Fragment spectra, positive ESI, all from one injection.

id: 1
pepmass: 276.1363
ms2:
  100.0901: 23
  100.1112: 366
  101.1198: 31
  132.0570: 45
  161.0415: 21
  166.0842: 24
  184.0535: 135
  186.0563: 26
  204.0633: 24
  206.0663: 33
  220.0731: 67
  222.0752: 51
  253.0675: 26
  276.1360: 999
Losses from the precursor: C4H8 to 220.0731. Fragments with one fitting formula: 100.1112 C6H14N+. No confident formula. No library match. Eluted at 56 s.

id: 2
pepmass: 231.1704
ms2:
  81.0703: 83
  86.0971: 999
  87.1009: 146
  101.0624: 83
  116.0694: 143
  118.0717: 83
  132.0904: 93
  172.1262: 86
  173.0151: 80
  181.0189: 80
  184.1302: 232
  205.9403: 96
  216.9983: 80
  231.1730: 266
Ion C11H23N2O3+, likely [M+H]+ of C11H22N2O3; structure open. Class: Carboxylic acids and derivatives. Eluted at 54 s.
Ranked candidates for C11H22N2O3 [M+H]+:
- Leucylvaline, CC(C)CC(N)C(=O)NC(C(=O)O)C(C)C: 0.13
- something else: 0.87
Fragment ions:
- 81.0703: C6H9+
- 86.0971: C5H12N+
- 116.0694: C5H10NO2+

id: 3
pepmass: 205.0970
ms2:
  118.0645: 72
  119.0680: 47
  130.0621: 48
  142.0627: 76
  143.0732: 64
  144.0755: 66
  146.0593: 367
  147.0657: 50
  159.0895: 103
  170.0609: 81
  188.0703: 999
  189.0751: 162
[M+H]+ of C11H12N2O2, probably Tryptophan, NC(Cc1c[nH]c2ccccc12)C(=O)O. Class: Indoles and derivatives. A better scan would help confirm this. Eluted at 55 s.
Ranked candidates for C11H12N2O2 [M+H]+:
- Tryptophan, NC(Cc1c[nH]c2ccccc12)C(=O)O: 0.87
- something else: 0.13
Fragment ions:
- 118.0645: C8H8N+ (piece *c1c[nH]c2ccccc12)
- 146.0593: C9H8NO+ (C2H5NO lost)
- 188.0703: C11H10NO2+ (NH3 lost)

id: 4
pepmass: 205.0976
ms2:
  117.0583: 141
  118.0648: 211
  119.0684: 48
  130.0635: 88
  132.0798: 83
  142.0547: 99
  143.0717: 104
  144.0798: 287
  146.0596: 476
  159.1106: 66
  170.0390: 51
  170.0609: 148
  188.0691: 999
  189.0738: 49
[M+H]+ of C11H12N2O2, probably Tryptophan, NC(Cc1c[nH]c2ccccc12)C(=O)O. A better scan would help confirm this. Eluted at 52 s.
Ranked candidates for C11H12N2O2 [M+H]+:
- Tryptophan, NC(Cc1c[nH]c2ccccc12)C(=O)O: 0.87
- something else: 0.13
Fragment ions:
- 118.0648: C8H8N+ (piece *c1c[nH]c2ccccc12)
- 132.0798: C9H10N+ (piece *Cc1c[nH]c2ccccc12)
- 143.0717: C10H9N+•
- 144.0798: C10H10N+ (CH3NO2 lost)
- 146.0596: C9H8NO+ (C2H5NO lost)
- 188.0691: C11H10NO2+ (NH3 lost)

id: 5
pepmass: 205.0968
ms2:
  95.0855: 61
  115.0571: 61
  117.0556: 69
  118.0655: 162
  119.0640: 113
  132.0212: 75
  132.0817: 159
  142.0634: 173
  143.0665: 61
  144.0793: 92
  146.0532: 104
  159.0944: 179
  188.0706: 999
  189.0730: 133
Ion C11H13N2O2+, likely [M+H]+ of C11H12N2O2; structure open. Eluted at 56 s.
Fragment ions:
- 95.0855: C7H11+
- 118.0655: C8H8N+ (C3H5NO2 lost)
- 144.0793: C10H10N+ (CH3NO2 lost)
- 188.0706: C11H10NO2+ (NH3 lost)

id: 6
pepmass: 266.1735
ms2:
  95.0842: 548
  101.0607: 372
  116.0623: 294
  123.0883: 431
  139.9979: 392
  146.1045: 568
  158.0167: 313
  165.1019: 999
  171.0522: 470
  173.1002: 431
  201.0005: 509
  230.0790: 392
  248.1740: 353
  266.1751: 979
Ion formula probably C15H24NO3+. A better scan would help confirm this. Eluted at 51 s.

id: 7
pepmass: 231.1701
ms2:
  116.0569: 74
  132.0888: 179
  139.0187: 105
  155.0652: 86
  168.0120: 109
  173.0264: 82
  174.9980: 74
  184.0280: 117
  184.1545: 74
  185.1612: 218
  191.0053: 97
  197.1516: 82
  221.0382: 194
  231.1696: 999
Ion formula C11H23N2O3+; adduct and structure open. A better scan would help confirm this. Eluted at 52 s.

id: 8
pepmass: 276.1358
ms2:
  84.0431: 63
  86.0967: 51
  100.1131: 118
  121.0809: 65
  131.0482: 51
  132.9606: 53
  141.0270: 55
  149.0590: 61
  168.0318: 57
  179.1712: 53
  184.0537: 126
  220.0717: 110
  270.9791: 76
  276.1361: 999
Losses from the precursor: C4H8 to 220.0717. Fragments with one fitting formula: 86.0967 C5H12N+. Often a marker: 86.0967 (leucine or isoleucine immonium); isomers are possible. No confident formula. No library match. Eluted at 57 s.

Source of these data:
Organism or sample type: Homo sapiens
Mass spectrometer: maXis
Clinical group: healthy
Method: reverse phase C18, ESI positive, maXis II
Extract: methanol-water (1:1)
Material: feces
Title: twin study
